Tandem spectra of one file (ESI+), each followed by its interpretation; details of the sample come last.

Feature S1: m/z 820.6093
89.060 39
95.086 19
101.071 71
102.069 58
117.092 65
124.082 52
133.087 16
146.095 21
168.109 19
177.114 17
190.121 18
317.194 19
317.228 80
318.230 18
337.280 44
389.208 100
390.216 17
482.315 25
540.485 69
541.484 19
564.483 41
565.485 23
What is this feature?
Ion formula probably C44H87NO10P+. Retention 6.7 min.
Annotated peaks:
565.485: C35H65O5+
564.483: C31H66NO7+
541.484: C33H65O5+
389.208: C19H34O6P+
317.228: C24H29+
95.086: C7H11+

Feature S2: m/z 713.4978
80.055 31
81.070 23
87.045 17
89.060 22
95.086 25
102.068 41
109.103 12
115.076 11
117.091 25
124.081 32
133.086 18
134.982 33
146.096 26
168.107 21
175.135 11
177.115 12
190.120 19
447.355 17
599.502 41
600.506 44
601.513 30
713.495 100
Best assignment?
Fragments with one fitting formula: 115.076 C6H11O2+, 95.086 C7H11+, 89.060 C4H9O2+, 87.045 C4H7O2+, 81.070 C6H9+. Possible markers: 89.060 (polyethylene glycol unit). Retention 6.8 min.

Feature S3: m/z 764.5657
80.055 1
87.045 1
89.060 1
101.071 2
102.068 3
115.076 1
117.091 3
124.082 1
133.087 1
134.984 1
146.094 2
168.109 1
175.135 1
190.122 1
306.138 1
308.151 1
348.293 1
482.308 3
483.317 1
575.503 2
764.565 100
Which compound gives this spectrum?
Likely the lipid HexCer 36:2;O3 (C42H79NO9, [M+Na]+). A better scan would help confirm this. Retention 6.8 min.
Annotated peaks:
764.565: precursor
482.308: C24H45NNaO7+
308.151: C16H22NO5+
190.122: C12H16NO+
175.135: C12H17N+•
146.094: C8H13NNa+
117.091: C6H13O2+
115.076: C6H11O2+
87.045: C4H7O2+

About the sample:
Species: Zea mays
MS platform: Q-Exactive
Preparation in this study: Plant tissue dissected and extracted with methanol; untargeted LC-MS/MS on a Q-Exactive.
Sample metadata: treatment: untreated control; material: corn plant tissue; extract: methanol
Study: Corn-Bacillus Interaction V
